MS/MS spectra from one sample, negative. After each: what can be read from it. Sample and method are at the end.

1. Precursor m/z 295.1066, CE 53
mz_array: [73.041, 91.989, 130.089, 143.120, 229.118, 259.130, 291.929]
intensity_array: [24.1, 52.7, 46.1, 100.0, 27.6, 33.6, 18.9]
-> C11H20ClN2O5-; most likely C11H20N2O5 as [M+Cl]-. No structure assigned. RT 1.8 min.

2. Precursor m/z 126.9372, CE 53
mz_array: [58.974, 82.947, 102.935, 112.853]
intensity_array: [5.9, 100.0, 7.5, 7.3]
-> Reads as inorganic or metal-containing ion. Confidence 0.65. RT 1.8 min.

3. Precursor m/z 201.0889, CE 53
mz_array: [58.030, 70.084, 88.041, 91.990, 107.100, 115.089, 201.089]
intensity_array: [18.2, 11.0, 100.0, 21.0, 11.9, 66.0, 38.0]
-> [M-H]- of C8H14N2O4; probably 2-[[(2S)-2-acetamidopropanoyl]amino]propanoic acid, CC(=O)NC(C)C(=O)NC(C)C(=O)O or a near isomer. Confidence 0.71. RT 1.8 min.
Assigned peaks: 58.030 C2H4NO-; 88.041 C3H6NO2-; 201.089 C8H13N2O4- precursor
Ranked candidates for C8H14N2O4 [M-H]-: 2-[[(2S)-2-acetamidopropanoyl]amino]propanoic acid, CC(=O)NC(C)C(=O)NC(C)C(=O)O 0.71; not listed 0.29

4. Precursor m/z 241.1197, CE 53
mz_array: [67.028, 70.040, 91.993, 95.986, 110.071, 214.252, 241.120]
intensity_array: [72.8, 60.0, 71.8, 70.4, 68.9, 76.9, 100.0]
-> Ion formula C11H17N2O4-; adduct and structure open. This scan alone may not settle the call. The spectrum may be mixed. RT 1.8 min.

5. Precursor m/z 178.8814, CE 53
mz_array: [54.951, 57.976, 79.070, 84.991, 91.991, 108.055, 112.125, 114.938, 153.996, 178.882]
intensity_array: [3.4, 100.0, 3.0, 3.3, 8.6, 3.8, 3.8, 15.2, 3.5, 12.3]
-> Reads as inorganic or metal-containing ion. Confidence 0.80. RT 1.8 min.

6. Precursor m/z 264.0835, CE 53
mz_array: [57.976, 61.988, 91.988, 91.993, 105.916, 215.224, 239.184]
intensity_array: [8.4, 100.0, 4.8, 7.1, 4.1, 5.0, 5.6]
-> Tentative composition C8H14N3O7-. This scan alone may not settle the call. Confidence 0.90. RT 1.8 min.

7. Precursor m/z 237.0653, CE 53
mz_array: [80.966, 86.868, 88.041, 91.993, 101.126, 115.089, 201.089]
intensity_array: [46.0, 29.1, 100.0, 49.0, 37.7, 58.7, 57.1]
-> Ion formula C8H14ClN2O4-; adduct and structure open. This scan alone may not settle the call. Much of the strong signal is not assigned to this ion. RT 1.9 min.

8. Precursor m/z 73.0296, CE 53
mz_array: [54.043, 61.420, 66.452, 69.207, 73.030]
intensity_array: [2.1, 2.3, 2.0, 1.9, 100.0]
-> Tentative composition C3H5O2-. This scan alone may not settle the call. RT 1.9 min.

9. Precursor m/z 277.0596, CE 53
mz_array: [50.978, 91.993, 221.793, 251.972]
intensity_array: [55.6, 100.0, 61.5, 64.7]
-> Reads as inorganic or metal-containing ion. Confidence 0.65. RT 1.9 min.

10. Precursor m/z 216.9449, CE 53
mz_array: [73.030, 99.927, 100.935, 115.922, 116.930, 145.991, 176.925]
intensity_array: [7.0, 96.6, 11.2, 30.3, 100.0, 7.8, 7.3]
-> Reads as inorganic or metal-containing ion. Confidence 0.80. RT 1.9 min.

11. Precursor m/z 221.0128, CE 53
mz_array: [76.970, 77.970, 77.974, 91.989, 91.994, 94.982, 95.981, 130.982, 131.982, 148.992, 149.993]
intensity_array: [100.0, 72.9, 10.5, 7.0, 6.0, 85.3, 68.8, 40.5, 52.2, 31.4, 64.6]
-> Reads as inorganic or metal-containing ion. Confidence 0.80. RT 2.0 min.

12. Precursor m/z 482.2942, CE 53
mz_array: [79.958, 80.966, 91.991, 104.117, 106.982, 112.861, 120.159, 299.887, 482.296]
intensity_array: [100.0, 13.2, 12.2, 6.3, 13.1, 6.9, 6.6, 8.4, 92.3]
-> [M-H]- of C26H45NO5S; probably Taurolithocholic acid, CC(CCC(=O)NCCS(=O)(=O)O)C1CCC2C3CCC4CC(O)CCC4(C)C3CCC12C or a near isomer. Confidence 0.86. RT 2.0 min.
Assigned peaks: 80.966 HO3S-; 482.296 C26H44NO5S- precursor
Ranked candidates for C26H45NO5S [M-H]-: CC(CCC(=O)O)C1CCC2C3CCC4CC(NCCS(=O)(=O)O)CCC4(C)C3CCC12C 0.16; CC(CCC(=O)NCCS(=O)(=O)O)C1CCC2C3C(O)CC4CCCCC4(C)C3CCC12C 0.12; Taurolithocholic acid, CC(CCC(=O)NCCS(=O)(=O)O)C1CCC2C3CCC4CC(O)CCC4(C)C3CCC12C 0.05; not listed 0.67

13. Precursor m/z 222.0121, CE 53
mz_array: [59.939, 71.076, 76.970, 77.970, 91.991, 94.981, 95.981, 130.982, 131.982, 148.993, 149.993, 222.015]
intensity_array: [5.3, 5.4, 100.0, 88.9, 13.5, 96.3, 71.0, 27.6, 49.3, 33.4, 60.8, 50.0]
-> Reads as inorganic or metal-containing ion. Confidence 0.80. The spectrum may be mixed. RT 2.0 min.

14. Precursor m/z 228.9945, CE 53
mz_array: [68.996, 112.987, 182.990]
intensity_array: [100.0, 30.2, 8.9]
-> Tentative composition C4H3F6O4-. Confidence 0.84. RT 2.0 min.
Assigned peaks: 68.996 CF3-; 182.990 C3HF6O2- loss of CH2O2

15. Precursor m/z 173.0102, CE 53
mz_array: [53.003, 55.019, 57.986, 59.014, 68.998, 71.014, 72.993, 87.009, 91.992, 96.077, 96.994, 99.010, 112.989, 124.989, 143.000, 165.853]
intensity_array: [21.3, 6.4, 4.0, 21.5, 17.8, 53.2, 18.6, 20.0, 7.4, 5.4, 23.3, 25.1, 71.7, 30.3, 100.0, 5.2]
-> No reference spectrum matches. No confident formula. Losses from the precursor: CH2O to 143.000, C2H4O2 to 112.989, C2H2O3 to 99.010, C3H2O3 to 87.009. RT 2.0 min.

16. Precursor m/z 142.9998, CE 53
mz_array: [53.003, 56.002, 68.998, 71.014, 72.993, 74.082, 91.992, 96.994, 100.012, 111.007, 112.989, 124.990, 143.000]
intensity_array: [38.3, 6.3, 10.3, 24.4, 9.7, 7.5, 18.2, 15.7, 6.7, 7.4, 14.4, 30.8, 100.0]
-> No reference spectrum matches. No confident formula. Losses from the precursor: H2O to 124.990, CH2O to 112.989, CH2O2 to 96.994, C2H2O3 to 68.998. RT 2.0 min.

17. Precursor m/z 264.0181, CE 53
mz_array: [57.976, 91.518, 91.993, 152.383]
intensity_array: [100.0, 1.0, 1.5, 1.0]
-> Reads as inorganic or metal-containing ion. This scan alone may not settle the call. Confidence 0.78. RT 2.0 min.

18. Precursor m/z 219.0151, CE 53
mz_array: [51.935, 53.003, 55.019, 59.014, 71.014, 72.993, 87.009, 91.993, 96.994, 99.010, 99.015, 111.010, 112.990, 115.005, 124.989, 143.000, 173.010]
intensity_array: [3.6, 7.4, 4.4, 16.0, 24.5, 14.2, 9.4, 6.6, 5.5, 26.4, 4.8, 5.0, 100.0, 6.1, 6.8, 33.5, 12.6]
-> Ion formula C7H7O8-; adduct and structure open. RT 2.0 min.

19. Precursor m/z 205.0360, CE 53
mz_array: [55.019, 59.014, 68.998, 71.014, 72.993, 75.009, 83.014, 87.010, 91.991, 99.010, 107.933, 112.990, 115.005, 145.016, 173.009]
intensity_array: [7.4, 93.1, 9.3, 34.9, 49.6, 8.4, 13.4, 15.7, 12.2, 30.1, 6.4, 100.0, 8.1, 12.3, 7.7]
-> Tentative composition C7H9O7-. Confidence 0.86. RT 2.0 min.
Assigned peaks: 55.019 C3H3O-; 59.014 C2H3O2-; 68.998 C3HO2-; 71.014 C3H3O2-; 72.993 C2HO3-; 75.009 C2H3O3-; 83.014 C4H3O2-; 87.010 C3H3O3-; 99.010 C4H3O3-; 173.009 C6H5O6- loss of CH4O

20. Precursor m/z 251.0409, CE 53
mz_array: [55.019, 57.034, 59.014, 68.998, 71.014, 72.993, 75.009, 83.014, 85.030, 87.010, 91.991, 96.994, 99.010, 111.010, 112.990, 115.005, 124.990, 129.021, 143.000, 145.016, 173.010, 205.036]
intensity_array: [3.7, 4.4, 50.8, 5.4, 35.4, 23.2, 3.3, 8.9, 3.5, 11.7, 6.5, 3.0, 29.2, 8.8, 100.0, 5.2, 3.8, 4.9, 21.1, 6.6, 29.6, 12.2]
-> Tentative composition C8H11O9-. Confidence 0.89. RT 2.1 min.
Assigned peaks: 57.034 C3H5O-; 59.014 C2H3O2-; 68.998 C3HO2-; 71.014 C3H3O2-; 72.993 C2HO3-; 83.014 C4H3O2-; 87.010 C3H3O3-; 99.010 C4H3O3-; 173.010 C6H5O6- loss of C2H6O3; 205.036 C7H9O7- loss of CH2O2

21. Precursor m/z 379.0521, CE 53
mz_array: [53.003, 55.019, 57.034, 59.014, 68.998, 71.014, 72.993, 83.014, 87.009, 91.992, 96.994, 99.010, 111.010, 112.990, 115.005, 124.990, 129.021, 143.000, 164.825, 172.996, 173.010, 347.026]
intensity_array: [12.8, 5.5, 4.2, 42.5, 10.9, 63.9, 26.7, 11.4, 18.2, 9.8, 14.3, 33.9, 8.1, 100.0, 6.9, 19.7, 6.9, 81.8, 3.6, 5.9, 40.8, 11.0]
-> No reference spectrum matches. No confident formula. Losses from the precursor: CH4O to 347.026. RT 2.1 min.

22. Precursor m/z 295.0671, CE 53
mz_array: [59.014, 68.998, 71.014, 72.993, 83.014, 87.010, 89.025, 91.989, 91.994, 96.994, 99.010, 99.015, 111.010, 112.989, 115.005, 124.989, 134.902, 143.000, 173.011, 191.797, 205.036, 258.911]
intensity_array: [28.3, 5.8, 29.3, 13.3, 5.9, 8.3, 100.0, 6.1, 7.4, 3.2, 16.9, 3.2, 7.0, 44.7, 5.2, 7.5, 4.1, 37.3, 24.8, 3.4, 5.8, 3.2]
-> C10H15O10-; most likely C10H16O10 as [M-H]-. No structure assigned. Confidence 0.85. RT 2.1 min.
Assigned peaks: 59.014 C2H3O2-; 68.998 C3HO2-; 71.014 C3H3O2-; 72.993 C2HO3-; 83.014 C4H3O2-; 87.010 C3H3O3-; 89.025 C3H5O3-; 205.036 C7H9O7- loss of C3H6O3

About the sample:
Mass spectrometer: Thermo Q Exactive Orbitrap
This injection: run type: pooled QC; sample source: Quality Control; treatment group: Quality Control; chromatography: HILIC; Merck SeQuant ZIC-HILIC (150 x 2.1 mm, 5 µm); material: Duodenum
Data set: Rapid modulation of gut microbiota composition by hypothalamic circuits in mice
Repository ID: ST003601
